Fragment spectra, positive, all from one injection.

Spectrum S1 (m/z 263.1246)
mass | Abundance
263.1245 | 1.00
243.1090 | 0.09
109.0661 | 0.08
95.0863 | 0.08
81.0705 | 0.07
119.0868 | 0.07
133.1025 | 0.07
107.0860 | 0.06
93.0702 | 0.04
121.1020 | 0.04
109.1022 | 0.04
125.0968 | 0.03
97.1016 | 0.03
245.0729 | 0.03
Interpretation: Best ion formula, uncertain: C13H20NaO4+. This ion alone may not settle the call. RT 4.1 min.
Annotated peaks: 263.1245: C13H20NaO4+ precursor; 133.1025: C10H13+; 121.1020: C9H13+; 119.0868: C9H11+; 109.1022: C8H13+; 109.0661: C7H9O+; 107.0860: C8H11+; 97.1016: C7H13+; 95.0863: C7H11+; 93.0702: C7H9+; 81.0705: C6H9+

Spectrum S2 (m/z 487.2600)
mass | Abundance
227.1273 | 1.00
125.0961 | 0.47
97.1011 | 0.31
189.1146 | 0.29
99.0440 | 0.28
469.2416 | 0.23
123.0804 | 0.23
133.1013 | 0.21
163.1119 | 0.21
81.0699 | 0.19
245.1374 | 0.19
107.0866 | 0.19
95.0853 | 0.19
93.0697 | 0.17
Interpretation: Small ions: 133.1013 C10H13+, 107.0866 C8H11+, 97.1011 C7H13+, 93.0697 C7H9+, 81.0699 C6H9+. RT 4.1 min.

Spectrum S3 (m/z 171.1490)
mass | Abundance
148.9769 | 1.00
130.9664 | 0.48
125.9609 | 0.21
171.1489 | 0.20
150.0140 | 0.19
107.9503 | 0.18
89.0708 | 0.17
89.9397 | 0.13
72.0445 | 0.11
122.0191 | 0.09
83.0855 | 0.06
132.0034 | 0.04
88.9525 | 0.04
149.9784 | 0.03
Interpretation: Best ion formula, uncertain: C9H19N2O+. Some main peaks are unassigned, so the spectrum may be mixed. RT 4.1 min.

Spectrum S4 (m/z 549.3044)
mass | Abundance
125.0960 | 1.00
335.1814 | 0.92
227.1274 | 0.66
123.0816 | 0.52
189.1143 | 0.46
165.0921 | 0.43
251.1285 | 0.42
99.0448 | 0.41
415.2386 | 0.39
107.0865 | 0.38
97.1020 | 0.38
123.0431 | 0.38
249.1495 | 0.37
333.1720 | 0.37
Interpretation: Small ions: 107.0865 C8H11+, 97.1020 C7H13+. RT 4.1 min.

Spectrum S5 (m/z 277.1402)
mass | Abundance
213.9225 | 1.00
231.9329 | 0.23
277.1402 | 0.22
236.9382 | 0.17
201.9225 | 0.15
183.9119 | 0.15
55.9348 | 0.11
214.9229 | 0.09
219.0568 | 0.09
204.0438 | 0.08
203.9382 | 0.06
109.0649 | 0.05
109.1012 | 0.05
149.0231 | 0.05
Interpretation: Best ion formula, uncertain: C16H21O4+. The call may need more than this one scan. Some main peaks are unassigned, so the spectrum may be mixed. RT 4.1 min.

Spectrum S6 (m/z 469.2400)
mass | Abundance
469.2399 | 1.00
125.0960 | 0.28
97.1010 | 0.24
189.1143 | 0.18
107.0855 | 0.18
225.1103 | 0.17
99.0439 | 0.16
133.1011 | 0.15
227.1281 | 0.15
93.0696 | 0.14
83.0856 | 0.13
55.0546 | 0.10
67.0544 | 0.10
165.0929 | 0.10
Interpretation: Best ion formula, uncertain: C22H38NaO9+. RT 4.1 min.
Annotated peaks: 469.2399: C22H38NaO9+ precursor; 227.1281: C12H19O4+; 133.1011: C10H13+; 107.0855: C8H11+; 99.0439: C5H7O2+; 97.1010: C7H13+; 93.0696: C7H9+; 83.0856: C6H11+; 67.0544: C5H7+; 55.0546: C4H7+

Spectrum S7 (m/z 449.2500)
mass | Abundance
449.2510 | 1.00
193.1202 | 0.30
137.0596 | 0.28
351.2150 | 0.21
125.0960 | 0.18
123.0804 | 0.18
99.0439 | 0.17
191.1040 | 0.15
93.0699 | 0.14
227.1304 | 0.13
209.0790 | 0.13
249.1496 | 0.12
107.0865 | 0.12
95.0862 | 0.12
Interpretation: Likely formula C23H38O7 ([M+Na]+, ion C23H38NaO7+). A better scan would help confirm this. RT 4.1 min.
Annotated peaks: 449.2510: C23H38NaO7+ precursor; 249.1496: C15H21O3+; 193.1202: C10H18NaO2+; 191.1040: C10H16NaO2+; 137.0596: C8H9O2+; 107.0865: C8H11+; 99.0439: C5H7O2+; 95.0862: C7H11+; 93.0699: C7H9+

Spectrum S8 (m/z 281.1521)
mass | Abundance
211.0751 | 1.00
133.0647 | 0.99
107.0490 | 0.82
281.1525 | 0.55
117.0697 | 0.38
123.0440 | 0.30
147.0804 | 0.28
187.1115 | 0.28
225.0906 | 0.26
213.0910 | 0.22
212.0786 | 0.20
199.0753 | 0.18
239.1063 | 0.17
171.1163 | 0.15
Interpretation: Likely formula C19H20O2 ([M+H]+, ion C19H21O2+). RT 4.2 min.
Structure candidates for C19H20O2 [M+H]+, most likely first: Oc1ccc2cc1Oc1ccc(cc1)CCCC=CCC2 46%; other 54%
Annotated peaks: 281.1525: C19H21O2+ precursor; 239.1063: C16H15O2+ (C3H6 lost); 225.0906: C15H13O2+ (C4H8 lost); 213.0910: C14H13O2+ (C5H8 lost); 211.0751: C14H11O2+ (C5H10 lost); 199.0753: C13H11O2+ (C6H10 lost); 187.1115: C13H15O+ (C6H6O lost); 171.1163: C13H15+; 147.0804: C10H11O+; 133.0647: C9H9O+; 123.0440: C7H7O2+; 117.0697: C9H9+; 107.0490: C7H7O+

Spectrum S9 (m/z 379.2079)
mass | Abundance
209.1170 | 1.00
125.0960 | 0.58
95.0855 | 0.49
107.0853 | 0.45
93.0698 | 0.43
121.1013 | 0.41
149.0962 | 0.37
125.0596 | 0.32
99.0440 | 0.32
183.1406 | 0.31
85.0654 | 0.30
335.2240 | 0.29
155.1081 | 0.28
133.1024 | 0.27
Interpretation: Small ions: 121.1013 C9H13+, 107.0853 C8H11+, 95.0855 C7H11+, 93.0698 C7H9+. Ranked ion formulas (unconfirmed): C21H31O6+ (86% of fragment height). RT 4.2 min.

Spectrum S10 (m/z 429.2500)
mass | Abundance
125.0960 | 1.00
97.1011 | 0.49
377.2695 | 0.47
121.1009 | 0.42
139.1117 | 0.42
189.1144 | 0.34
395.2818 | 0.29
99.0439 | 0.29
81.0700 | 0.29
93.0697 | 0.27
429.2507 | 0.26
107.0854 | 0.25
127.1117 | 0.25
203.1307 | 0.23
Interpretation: The ion is C22H37O8+. A better scan would help confirm this. RT 4.1 min.
Annotated peaks: 429.2507: C22H37O8+ precursor; 139.1117: C9H15O+; 127.1117: C8H15O+; 121.1009: C9H13+; 107.0854: C8H11+; 99.0439: C5H7O2+; 97.1011: C7H13+; 93.0697: C7H9+; 81.0700: C6H9+

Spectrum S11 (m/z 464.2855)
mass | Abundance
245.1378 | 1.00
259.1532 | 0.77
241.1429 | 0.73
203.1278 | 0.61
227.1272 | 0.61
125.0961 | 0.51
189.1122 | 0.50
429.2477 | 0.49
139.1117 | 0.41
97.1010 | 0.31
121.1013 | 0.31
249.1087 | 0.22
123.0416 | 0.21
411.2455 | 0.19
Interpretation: Best ion formula, uncertain: C22H42NO9+. RT 4.1 min.
Annotated peaks: 429.2477: C22H37O8+ (H2O + NH3 lost); 259.1532: C13H23O5+; 245.1378: C12H21O5+; 241.1429: C13H21O4+; 227.1272: C12H19O4+; 203.1278: C10H19O4+; 189.1122: C9H17O4+; 139.1117: C9H15O+; 121.1013: C9H13+; 97.1010: C7H13+

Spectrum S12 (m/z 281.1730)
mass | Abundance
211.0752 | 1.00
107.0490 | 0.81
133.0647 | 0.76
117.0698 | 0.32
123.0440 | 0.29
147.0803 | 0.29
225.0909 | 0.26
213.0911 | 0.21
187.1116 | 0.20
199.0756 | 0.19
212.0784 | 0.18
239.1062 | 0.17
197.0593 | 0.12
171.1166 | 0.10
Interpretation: The ion is C14H26NaO4+. A better scan would help confirm this. RT 4.1 min.
Structure candidates for C14H26O4 [M+Na]+, most likely first: Tetradecanedioic acid, O=C(O)CCCCCCCCCCCCC(=O)O 14%; other 86%
Annotated peaks: 171.1166: C13H15+; 147.0803: C10H11O+; 133.0647: C9H9O+; 123.0440: C7H7O2+; 117.0698: C9H9+; 107.0490: C7H7O+

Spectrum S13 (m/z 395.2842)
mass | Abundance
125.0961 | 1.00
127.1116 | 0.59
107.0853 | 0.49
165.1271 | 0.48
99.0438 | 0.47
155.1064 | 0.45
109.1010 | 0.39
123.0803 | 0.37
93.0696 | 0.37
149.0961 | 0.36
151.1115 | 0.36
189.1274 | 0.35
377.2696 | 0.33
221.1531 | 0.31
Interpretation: Small ions: 109.1010 C8H13+, 107.0853 C8H11+. RT 4.1 min.

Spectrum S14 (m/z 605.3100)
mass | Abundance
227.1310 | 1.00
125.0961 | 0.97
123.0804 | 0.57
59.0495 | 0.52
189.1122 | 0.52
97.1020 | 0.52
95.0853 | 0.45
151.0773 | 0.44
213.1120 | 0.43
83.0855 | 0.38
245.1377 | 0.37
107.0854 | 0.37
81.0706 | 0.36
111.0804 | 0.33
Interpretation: Small ions: 107.0854 C8H11+, 97.1020 C7H13+, 95.0853 C7H11+, 83.0855 C6H11+, 81.0706 C6H9+, 59.0495 C3H7O+. RT 4.1 min.

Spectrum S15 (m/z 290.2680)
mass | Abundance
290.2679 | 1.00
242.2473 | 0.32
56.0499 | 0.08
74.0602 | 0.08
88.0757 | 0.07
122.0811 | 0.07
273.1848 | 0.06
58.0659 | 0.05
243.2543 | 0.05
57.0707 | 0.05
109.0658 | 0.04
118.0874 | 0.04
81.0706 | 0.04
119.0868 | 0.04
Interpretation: Likely formula C16H35NO3 ([M+H]+, ion C16H36NO3+). Class: Organonitrogen compounds. RT 4.2 min.
Structure candidates for C16H35NO3 [M+H]+, most likely first: N,N-bis(2-hydroxyethyl)dodecan-1-amine oxide, CCCCCCCCCCCC[N+]([O-])(CCO)CCO 49%; other 51%
Annotated peaks: 290.2679: C16H36NO3+ precursor; 242.2473: C15H32NO+ (CH4O2 lost); 122.0811: C4H12NO3+; 119.0868: C9H11+; 118.0874: C5H12NO2+; 109.0658: C7H9O+; 88.0757: C4H10NO+; 81.0706: C6H9+; 74.0602: C3H8NO+; 58.0659: C3H8N+; 57.0707: C4H9+; 56.0499: C3H6N+

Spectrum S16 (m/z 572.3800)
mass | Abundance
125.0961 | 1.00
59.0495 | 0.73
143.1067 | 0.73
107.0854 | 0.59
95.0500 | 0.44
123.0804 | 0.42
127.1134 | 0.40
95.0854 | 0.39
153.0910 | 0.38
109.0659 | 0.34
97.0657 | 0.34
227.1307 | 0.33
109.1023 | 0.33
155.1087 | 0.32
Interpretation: Small ions: 109.1023 C8H13+, 109.0659 C7H9O+, 107.0854 C8H11+, 97.0657 C6H9O+, 95.0854 C7H11+, 95.0500 C6H7O+, 59.0495 C3H7O+. RT 4.1 min.

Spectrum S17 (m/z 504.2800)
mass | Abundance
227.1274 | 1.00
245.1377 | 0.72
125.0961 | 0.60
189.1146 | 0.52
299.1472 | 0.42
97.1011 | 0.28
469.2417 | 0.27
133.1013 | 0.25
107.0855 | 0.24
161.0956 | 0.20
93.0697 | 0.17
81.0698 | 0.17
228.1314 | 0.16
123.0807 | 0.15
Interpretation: Best ion formula, uncertain: C24H42NO10+. This ion alone may not settle the call. RT 4.1 min.
Annotated peaks: 469.2417: C24H37O9+ (H2O + NH3 lost); 299.1472: C15H23O6+; 245.1377: C12H21O5+; 227.1274: C12H19O4+; 161.0956: C11H13O+; 133.1013: C10H13+; 107.0855: C8H11+; 97.1011: C7H13+; 93.0697: C7H9+; 81.0698: C6H9+

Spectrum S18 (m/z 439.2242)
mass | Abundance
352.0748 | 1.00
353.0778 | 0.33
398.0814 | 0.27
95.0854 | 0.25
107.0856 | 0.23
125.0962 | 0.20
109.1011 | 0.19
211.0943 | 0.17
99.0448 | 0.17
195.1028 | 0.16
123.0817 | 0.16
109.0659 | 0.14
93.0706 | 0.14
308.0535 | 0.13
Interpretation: Small ions: 109.1011 C8H13+, 109.0659 C7H9O+, 107.0856 C8H11+, 95.0854 C7H11+, 93.0706 C7H9+. RT 4.1 min.

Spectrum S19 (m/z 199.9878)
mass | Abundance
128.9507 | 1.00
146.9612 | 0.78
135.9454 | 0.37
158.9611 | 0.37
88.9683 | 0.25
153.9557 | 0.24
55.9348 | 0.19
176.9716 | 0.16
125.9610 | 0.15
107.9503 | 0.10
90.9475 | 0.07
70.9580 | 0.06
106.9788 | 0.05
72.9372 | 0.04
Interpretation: Reads as inorganic or metal-containing ion. RT 4.2 min.

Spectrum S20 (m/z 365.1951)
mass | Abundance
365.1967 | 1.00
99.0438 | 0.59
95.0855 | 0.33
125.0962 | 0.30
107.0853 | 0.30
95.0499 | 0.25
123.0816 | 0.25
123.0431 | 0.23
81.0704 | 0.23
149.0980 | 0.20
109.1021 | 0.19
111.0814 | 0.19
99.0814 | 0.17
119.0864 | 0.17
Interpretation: Small ions: 119.0864 C9H11+, 111.0814 C7H11O+, 109.1021 C8H13+, 107.0853 C8H11+, 99.0814 C6H11O+, 95.0855 C7H11+, 81.0704 C6H9+. RT 4.1 min.

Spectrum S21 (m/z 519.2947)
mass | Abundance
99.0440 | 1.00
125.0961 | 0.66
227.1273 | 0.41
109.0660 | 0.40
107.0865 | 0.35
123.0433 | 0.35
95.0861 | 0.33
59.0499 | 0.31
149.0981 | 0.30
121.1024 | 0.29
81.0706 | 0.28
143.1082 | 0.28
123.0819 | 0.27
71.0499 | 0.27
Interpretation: Small ions: 121.1024 C9H13+, 109.0660 C7H9O+, 107.0865 C8H11+, 95.0861 C7H11+, 81.0706 C6H9+, 59.0499 C3H7O+. RT 4.1 min.

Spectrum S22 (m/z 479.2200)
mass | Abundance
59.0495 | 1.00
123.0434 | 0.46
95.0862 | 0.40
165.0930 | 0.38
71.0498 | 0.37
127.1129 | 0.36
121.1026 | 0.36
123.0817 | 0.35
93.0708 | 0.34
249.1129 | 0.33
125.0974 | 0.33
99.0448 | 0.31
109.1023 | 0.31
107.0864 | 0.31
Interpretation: Small ions: 127.1129 C8H15O+, 109.1023 C8H13+, 107.0864 C8H11+, 95.0862 C7H11+, 93.0708 C7H9+, 59.0495 C3H7O+. RT 4.1 min.

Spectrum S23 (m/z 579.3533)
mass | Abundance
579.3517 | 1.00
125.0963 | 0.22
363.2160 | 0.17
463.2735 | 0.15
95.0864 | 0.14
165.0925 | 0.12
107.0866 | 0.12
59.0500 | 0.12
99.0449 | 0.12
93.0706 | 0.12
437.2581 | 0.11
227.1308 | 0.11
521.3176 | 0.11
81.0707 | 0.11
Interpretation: Small ions: 107.0866 C8H11+, 99.0449 C5H7O2+, 95.0864 C7H11+, 93.0706 C7H9+, 81.0707 C6H9+, 59.0500 C3H7O+. RT 4.2 min.

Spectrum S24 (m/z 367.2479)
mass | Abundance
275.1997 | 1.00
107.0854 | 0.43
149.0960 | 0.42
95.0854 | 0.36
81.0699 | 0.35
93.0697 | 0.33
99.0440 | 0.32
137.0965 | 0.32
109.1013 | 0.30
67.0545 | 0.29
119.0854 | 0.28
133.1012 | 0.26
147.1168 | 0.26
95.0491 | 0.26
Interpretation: Tentatively the lipid MG 18:4;O (C21H34O5, [M+H]+). RT 4.2 min.
Annotated peaks: 275.1997: C18H27O2+ (C3H8O3 lost); 149.0960: C10H13O+; 147.1168: C11H15+; 137.0965: C9H13O+; 133.1012: C10H13+; 119.0854: C9H11+; 109.1013: C8H13+; 107.0854: C8H11+; 99.0440: C5H7O2+; 95.0854: C7H11+; 95.0491: C6H7O+; 93.0697: C7H9+; 81.0699: C6H9+; 67.0545: C5H7+

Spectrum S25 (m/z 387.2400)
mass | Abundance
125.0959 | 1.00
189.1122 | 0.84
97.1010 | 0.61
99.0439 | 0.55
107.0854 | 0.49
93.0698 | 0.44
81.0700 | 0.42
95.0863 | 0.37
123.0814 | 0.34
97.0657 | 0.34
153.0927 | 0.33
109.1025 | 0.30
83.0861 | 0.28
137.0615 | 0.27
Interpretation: Best ion formula, uncertain: C20H35O7+. A better scan would help confirm this. RT 4.1 min.
Annotated peaks: 189.1122: C9H17O4+; 109.1025: C8H13+; 107.0854: C8H11+; 99.0439: C5H7O2+; 97.1010: C7H13+; 97.0657: C6H9O+; 95.0863: C7H11+; 93.0698: C7H9+; 83.0861: C6H11+; 81.0700: C6H9+

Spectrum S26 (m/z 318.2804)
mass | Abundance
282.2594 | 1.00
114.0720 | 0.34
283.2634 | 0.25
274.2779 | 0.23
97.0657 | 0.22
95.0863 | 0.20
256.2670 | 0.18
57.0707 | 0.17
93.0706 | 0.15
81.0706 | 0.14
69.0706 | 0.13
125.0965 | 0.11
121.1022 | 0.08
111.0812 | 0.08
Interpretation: Mass differences fit 2 H2O to 282.2594. Small ions: 121.1022 C9H13+, 97.0657 C6H9O+, 95.0863 C7H11+, 93.0706 C7H9+, 81.0706 C6H9+, 69.0706 C5H9+, 57.0707 C4H9+. RT 4.1 min.

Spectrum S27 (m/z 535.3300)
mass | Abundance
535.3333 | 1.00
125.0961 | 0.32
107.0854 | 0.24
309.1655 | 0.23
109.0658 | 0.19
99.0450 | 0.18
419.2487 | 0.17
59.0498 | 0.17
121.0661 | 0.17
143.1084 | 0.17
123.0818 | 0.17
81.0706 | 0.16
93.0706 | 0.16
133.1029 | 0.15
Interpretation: Small ions: 109.0658 C7H9O+, 107.0854 C8H11+, 99.0450 C5H7O2+, 93.0706 C7H9+, 81.0706 C6H9+, 59.0498 C3H7O+. RT 4.1 min.

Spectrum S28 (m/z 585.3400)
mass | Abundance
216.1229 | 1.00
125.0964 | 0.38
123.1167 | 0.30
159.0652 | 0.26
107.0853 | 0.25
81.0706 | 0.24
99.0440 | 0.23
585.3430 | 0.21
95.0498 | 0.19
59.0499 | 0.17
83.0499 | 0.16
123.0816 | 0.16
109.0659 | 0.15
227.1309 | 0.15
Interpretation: Small ions: 123.1167 C9H15+, 109.0659 C7H9O+, 107.0853 C8H11+, 81.0706 C6H9+, 59.0499 C3H7O+. RT 4.1 min.

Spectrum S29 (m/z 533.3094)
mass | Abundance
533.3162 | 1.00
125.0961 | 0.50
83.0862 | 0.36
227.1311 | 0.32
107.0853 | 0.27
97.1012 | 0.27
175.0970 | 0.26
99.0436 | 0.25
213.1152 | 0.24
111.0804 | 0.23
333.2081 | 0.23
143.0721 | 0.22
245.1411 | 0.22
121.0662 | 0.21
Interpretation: Small ions: 97.1012 C7H13+, 83.0862 C6H11+. RT 4.2 min.

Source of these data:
Sample origin: Homo sapiens
Instrument: Q Exactive
Preparation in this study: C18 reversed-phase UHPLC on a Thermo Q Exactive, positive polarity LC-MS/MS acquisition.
Study design: Untargeted metabolomics of human plasma and stool samples to study the effect of sleep and circadian disruption. Runs include plasma and stool samples plus solvent blanks, methanol QC and standard mix runs.
Material: feces
Method: C18 RP-UHPLC, positive mode, Q Exactive
Dataset: ONR HumanStudy
Accession: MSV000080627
